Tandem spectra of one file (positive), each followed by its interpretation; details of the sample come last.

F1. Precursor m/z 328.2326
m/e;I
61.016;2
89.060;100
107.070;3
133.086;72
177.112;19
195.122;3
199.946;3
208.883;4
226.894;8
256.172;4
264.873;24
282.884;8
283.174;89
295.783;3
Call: Tentative composition C14H34NO7+. Eluted at 189 s.
Chance of each structure for C14H30O7 [M+NH4]+: CCOCCOCCOCCOCCOCCOCCO (0.28); CCC(O)COCCOCCOCCOCCOCCO (0.07); none of these (0.65)
Peaks: 89.060 C4H9O2+; 133.086 C6H13O3+; 177.112 C8H17O4+; 283.174 C12H27O7+ loss of C2H7N

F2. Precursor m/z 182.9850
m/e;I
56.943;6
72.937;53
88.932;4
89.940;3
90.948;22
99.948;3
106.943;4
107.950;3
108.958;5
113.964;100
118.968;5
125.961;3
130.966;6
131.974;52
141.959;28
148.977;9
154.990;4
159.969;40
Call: Reads as inorganic or metal-containing ion. Eluted at 189 s.

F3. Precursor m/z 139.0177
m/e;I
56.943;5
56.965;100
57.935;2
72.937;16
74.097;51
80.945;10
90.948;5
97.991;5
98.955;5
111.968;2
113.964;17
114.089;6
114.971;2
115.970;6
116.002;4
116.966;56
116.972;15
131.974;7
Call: Reads as inorganic or metal-containing ion. Eluted at 190 s.

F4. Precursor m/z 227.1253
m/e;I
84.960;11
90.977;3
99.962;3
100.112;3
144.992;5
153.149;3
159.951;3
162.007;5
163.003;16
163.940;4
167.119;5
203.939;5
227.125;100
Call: Reads as inorganic or metal-containing ion. A better scan would help confirm this. Eluted at 191 s.

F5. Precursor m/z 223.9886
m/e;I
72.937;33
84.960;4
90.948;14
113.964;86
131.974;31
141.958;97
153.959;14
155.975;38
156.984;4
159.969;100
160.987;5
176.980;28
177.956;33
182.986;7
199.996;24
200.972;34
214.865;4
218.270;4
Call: Reads as inorganic or metal-containing ion. Eluted at 191 s.

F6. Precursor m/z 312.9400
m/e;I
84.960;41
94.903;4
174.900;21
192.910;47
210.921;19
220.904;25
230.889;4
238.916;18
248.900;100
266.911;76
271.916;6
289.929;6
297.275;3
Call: Reads as inorganic or metal-containing ion. Eluted at 192 s.

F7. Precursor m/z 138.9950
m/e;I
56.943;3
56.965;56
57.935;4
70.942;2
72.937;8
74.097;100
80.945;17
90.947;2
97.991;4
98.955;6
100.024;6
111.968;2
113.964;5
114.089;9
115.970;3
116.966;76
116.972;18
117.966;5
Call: Reads as inorganic or metal-containing ion. Eluted at 192 s.

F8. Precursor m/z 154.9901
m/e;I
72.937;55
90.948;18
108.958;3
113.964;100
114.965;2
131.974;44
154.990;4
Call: Reads as inorganic or metal-containing ion. Eluted at 193 s.

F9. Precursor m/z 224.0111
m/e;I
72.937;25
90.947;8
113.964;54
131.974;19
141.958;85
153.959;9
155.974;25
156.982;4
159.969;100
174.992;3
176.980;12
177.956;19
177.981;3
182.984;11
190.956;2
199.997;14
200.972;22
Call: Reads as inorganic or metal-containing ion. Eluted at 194 s.

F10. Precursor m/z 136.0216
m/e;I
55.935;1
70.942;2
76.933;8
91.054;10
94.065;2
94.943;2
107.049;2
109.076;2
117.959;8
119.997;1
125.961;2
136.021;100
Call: Reads as inorganic or metal-containing ion. A better scan would help confirm this. Eluted at 201 s.

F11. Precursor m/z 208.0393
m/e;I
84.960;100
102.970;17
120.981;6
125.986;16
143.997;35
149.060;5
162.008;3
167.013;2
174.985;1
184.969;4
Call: Probably not a sample metabolite as such: calcium adduct ion, CaC7H10N3O2+. Eluted at 202 s.

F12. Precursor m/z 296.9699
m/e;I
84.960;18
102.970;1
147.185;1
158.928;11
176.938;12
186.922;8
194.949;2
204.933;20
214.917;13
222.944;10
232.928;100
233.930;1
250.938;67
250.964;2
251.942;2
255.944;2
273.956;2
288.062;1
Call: Reads as inorganic or metal-containing ion. Eluted at 202 s.

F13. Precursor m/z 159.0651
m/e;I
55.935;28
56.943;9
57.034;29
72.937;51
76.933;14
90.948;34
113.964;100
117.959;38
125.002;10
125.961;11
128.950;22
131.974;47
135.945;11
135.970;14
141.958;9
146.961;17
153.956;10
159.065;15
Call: Tentative composition C7H11O4+. This spectrum alone may not be enough to confirm it. Much of the strong signal is not assigned to this ion. Eluted at 205 s.

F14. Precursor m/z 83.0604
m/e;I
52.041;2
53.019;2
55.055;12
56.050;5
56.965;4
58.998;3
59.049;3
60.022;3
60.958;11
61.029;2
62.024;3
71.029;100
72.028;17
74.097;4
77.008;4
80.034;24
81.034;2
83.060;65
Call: Ion C4H7N2+, likely [M+H]+ of C4H6N2; structure open. Much of the strong signal is not assigned to this ion. Eluted at 207 s.

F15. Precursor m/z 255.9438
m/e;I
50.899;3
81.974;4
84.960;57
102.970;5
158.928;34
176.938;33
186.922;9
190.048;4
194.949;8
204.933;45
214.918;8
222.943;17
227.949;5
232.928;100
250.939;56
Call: Reads as inorganic or metal-containing ion. Eluted at 208 s.

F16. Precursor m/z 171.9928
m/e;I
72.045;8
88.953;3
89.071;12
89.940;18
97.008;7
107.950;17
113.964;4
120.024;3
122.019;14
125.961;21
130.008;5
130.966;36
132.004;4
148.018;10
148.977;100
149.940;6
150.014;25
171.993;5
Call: Reads as inorganic or metal-containing ion. Eluted at 211 s.

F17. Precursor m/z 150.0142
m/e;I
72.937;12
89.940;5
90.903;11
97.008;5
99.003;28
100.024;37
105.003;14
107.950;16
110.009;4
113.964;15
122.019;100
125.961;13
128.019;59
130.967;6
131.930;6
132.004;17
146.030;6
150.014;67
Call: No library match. No confident formula. Losses from the precursor: H2O to 132.004, CO to 122.019. Eluted at 212 s.

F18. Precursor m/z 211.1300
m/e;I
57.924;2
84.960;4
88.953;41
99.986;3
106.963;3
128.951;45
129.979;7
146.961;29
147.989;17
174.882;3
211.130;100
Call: Reads as inorganic or metal-containing ion. Eluted at 214 s.

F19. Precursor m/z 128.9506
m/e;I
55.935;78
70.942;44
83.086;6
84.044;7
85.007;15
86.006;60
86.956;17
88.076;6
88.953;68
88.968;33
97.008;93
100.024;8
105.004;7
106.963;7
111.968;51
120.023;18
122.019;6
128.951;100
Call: Reads as inorganic or metal-containing ion. Eluted at 215 s.

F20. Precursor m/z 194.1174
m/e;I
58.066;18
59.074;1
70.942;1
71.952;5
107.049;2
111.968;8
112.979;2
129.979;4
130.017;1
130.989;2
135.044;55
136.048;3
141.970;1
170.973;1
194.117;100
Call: Ion C11H16NO2+, likely [M]+ of C11H16NO2; structure open. Eluted at 216 s.
Chance of each structure for C11H16NO2 [M]+: (4-carboxyphenyl)methyl-trimethylazanium, C[N+](C)(C)Cc1ccc(C(=O)O)cc1 (0.48); (3-carboxyphenyl)methyl-trimethylazanium, C[N+](C)(C)Cc1cccc(C(=O)O)c1 (0.03); none of these (0.49)
Peaks: 58.066 C3H8N+; 107.049 C7H7O+ loss of C4H9NO; 135.044 C8H7O2+ loss of C3H9N; 194.117 precursor

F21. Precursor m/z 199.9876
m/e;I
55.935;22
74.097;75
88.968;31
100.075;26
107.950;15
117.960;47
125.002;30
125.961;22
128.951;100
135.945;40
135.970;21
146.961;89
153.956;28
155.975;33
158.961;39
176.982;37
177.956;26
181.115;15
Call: Reads as inorganic or metal-containing ion. Eluted at 217 s.

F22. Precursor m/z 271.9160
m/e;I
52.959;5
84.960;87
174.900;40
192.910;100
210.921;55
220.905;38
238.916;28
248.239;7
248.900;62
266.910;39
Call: Reads as inorganic or metal-containing ion. Eluted at 218 s.

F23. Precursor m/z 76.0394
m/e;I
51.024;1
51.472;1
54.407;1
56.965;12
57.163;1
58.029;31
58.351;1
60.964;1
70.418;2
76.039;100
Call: Ion formula C2H6NO2+; adduct and structure open. Eluted at 218 s.
Chance of each structure for C2H5NO2 [M+H]+: Glycine, NCC(=O)O (0.08); 2-hydroxyacetamide, NC(=O)CO (0.06); Acetohydroxamic acid, CC(=O)NO (0.03); Methyl carbamate, COC(N)=O (0.03); none of these (0.80)
Peaks: 58.029 C2H4NO+ loss of H2O; 76.039 precursor

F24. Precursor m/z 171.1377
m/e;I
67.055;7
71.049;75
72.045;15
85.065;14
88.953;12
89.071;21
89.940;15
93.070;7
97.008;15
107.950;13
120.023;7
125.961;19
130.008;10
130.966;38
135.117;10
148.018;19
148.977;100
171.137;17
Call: Ion formula C10H19O2+; adduct and structure open. Much of the strong signal is not assigned to this ion. Eluted at 219 s.

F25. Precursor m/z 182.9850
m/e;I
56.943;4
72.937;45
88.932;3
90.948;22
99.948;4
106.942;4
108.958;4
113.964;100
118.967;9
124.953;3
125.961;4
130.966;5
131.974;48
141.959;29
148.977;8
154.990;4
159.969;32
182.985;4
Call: Reads as inorganic or metal-containing ion. Eluted at 219 s.

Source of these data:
Source given for the study: food fermentation metagenome
Instrument: Q Exactive
Preparation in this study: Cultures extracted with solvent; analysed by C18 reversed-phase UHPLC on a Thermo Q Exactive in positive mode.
This injection: method: C18 RP-UHPLC positive, Q Exactive
Project: cheese cultures - Jan 2018
Keywords: cheese, bacteria, fungi, untargeted
